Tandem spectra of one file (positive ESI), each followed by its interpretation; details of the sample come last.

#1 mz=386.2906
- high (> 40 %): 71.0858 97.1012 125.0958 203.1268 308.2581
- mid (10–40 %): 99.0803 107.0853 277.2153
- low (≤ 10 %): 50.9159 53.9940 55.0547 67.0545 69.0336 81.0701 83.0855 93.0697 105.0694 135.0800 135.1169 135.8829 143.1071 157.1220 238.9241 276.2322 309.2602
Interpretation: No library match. Tentative formulas, best first: C21H40NO5+, score 0.50. If C21H40NO5+: fragment formulas: 308.2581 C19H34NO2+, 125.0958 C8H13O+, 97.1012 C7H13+. Retention 4.6 min.

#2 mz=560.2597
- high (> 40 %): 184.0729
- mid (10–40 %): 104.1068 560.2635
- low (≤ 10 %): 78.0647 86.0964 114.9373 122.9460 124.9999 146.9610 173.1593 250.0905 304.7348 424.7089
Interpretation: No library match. No formula scored well. By mass alone: 104.1068 C5H14NO+, 86.0964 C5H12N+. Possible markers: 104.1068 (choline). Retention 4.3 min.

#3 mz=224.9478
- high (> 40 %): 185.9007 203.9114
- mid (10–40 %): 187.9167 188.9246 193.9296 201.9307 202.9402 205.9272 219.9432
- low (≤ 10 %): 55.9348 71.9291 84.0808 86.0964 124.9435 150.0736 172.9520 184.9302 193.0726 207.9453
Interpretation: Likely inorganic or metal-containing ion. Retention 0.4 min.

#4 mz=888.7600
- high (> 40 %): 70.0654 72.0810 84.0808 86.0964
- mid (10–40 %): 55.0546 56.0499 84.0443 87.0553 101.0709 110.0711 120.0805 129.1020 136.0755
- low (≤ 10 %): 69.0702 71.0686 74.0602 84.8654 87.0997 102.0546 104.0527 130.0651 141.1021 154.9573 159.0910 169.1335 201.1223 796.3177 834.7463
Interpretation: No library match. No formula scored well. By mass alone: 120.0805 C8H10N+, 86.0964 C5H12N+, 84.0808 C5H10N+, 72.0810 C4H10N+, 70.0654 C4H8N+. Possible markers: 120.0805 (phenylalanine immonium), 86.0964 (leucine or isoleucine immonium), 84.0808 (lysine or pipecolate immonium). Retention 4.6 min.

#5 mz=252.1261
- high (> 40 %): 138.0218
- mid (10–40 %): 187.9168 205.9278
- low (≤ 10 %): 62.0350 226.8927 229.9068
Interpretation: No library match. Tentative formulas, best first: C10H22NO4S+, score 0.10. Retention 2.3 min.

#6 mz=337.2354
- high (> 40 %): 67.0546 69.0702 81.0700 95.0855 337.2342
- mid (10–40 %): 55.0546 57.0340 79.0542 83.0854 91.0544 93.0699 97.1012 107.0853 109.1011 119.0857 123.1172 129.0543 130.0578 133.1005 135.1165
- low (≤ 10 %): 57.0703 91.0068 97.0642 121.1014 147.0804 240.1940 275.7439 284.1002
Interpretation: Fragment formulas: 95.0855 C7H11+, 81.0700 C6H9+, 67.0546 C5H7+. Tentative composition C18H34NaO4+. Retention 5.9 min.

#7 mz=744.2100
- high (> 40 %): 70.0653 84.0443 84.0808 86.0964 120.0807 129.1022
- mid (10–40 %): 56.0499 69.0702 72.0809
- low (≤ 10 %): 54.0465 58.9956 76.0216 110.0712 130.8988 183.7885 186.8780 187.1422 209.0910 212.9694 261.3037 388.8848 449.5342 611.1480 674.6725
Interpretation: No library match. No formula scored well. By mass alone: 120.0807 C8H10N+, 86.0964 C5H12N+, 84.0808 C5H10N+, 84.0443 C4H6NO+, 70.0653 C4H8N+. Possible markers: 120.0807 (phenylalanine immonium), 86.0964 (leucine or isoleucine immonium), 84.0808 (lysine or pipecolate immonium). Retention 4.0 min.

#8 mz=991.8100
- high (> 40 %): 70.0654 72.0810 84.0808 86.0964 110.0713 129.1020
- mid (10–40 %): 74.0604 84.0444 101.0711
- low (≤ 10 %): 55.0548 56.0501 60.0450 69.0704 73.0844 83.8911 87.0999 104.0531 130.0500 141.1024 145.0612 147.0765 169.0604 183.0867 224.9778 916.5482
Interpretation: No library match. No formula scored well. By mass alone: 110.0713 C5H8N3+, 86.0964 C5H12N+, 84.0808 C5H10N+, 72.0810 C4H10N+, 70.0654 C4H8N+. Possible markers: 110.0713 (histidine immonium), 86.0964 (leucine or isoleucine immonium), 84.0808 (lysine or pipecolate immonium). Retention 3.4 min.

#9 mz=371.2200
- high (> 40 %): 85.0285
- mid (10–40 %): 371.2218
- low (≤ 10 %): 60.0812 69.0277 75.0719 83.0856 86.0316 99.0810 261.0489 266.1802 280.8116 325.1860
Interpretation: Tentative composition C21H32NaO4+. Another ion of the same compound would help confirm this. Retention 5.8 min.

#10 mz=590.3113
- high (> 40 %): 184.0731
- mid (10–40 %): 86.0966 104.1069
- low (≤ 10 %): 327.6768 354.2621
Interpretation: Fragment formulas: 184.0731 C5H15NO4P+, 104.1069 C5H14NO+, 86.0966 C5H12N+. Tentative composition C28H49NO10P+. Retention 3.8 min.
Ranked candidates: 2-(prostaglandin G2)-glycero-3-phosphocholine, CCCCCC(C=CC1C2CC(OO2)C1CC=CCCCC(=O)OC(CO)COP(=O)([O-])OCC[N+](C)(C)C)OO as [M+H-H2O]+, p=7%; CCC=CCC(O)C=CC1C2CC(OO2)C1CC=CCCCC(=O)OC(CO)COP(=O)([O-])OCC[N+](C)(C)C as [M+H]+ (in silico), p=4%; not listed, p=89%

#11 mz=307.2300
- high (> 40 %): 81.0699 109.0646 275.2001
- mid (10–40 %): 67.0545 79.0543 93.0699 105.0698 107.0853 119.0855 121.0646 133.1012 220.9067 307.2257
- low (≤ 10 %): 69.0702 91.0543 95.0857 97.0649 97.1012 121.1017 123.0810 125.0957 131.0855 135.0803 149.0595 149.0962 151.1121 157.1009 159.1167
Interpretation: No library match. No formula scored well. By mass alone: 107.0853 C8H11+, 105.0698 C8H9+, 93.0699 C7H9+, 81.0699 C6H9+, 79.0543 C6H7+. Retention 5.9 min.

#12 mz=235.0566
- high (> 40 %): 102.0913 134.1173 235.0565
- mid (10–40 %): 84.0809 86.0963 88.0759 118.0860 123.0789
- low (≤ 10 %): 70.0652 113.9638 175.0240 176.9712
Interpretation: The ion is C6H13KN4NaO2+. Another ion of the same compound would help confirm this. Retention 0.3 min.

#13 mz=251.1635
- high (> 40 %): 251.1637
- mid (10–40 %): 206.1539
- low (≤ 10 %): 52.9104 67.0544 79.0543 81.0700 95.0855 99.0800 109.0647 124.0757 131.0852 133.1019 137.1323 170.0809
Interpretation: Fragment formulas: 137.1323 C10H17+, 109.0647 C7H9O+, 95.0855 C7H11+, 81.0700 C6H9+. Tentative composition C15H23O3+. Retention 4.9 min.

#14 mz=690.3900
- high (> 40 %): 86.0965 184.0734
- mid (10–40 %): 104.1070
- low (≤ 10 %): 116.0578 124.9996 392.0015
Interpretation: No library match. No formula scored well. By mass alone: 104.1070 C5H14NO+, 86.0965 C5H12N+. Retention 6.2 min.

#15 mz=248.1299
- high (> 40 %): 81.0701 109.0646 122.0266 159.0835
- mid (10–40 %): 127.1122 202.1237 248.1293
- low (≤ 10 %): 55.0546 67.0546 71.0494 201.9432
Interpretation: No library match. No formula scored well. Precursor loses CH2O2 to 202.1237. By mass alone: 127.1122 C8H15O+, 109.0646 C7H9O+, 81.0701 C6H9+, 71.0494 C4H7O+, 67.0546 C5H7+. Retention 3.0 min.

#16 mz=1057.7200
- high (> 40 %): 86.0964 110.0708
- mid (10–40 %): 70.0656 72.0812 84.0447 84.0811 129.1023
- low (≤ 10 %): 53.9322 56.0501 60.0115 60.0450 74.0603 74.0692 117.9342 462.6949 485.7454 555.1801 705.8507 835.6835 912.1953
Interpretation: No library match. No formula scored well. By mass alone: 129.1023 C6H13N2O+, 110.0708 C5H8N3+, 86.0964 C5H12N+, 84.0811 C5H10N+, 72.0812 C4H10N+. Possible markers: 110.0708 (histidine immonium), 86.0964 (leucine or isoleucine immonium), 84.0811 (lysine or pipecolate immonium). Retention 3.4 min.

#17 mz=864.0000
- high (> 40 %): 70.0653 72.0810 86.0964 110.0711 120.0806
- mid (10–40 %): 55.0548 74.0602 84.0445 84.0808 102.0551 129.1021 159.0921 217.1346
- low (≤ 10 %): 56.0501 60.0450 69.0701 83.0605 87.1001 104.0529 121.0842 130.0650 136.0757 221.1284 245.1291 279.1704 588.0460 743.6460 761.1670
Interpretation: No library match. No formula scored well. By mass alone: 120.0806 C8H10N+, 110.0711 C5H8N3+, 86.0964 C5H12N+, 72.0810 C4H10N+, 70.0653 C4H8N+. Possible markers: 120.0806 (phenylalanine immonium), 110.0711 (histidine immonium), 86.0964 (leucine or isoleucine immonium). Retention 4.5 min.

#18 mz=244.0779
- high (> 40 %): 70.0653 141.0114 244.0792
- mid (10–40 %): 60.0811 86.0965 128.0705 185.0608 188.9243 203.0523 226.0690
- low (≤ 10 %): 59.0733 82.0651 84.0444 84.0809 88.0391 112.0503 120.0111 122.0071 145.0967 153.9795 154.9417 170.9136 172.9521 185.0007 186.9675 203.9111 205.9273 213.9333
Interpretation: Tentative composition C8H15NNaO6+. This scan alone may not settle the call. Retention 0.3 min.

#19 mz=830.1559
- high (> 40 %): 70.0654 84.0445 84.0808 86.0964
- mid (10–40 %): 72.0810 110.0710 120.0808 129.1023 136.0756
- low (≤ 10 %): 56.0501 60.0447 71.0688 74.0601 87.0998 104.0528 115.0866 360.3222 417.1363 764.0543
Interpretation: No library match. No formula scored well. By mass alone: 129.1023 C6H13N2O+, 86.0964 C5H12N+, 84.0808 C5H10N+, 84.0445 C4H6NO+, 70.0654 C4H8N+. Possible markers: 86.0964 (leucine or isoleucine immonium), 84.0808 (lysine or pipecolate immonium), 84.0445 (glutamate or glutamine fragment). Retention 4.5 min.

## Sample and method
Organism or sample type: Mus musculus
MS platform: Q Exactive
Extract: methanol-water (1:1)
Method: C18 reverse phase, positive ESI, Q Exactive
Sex: female
Material: kidney
Dataset: ABX 3D Mouse Plates 17-21
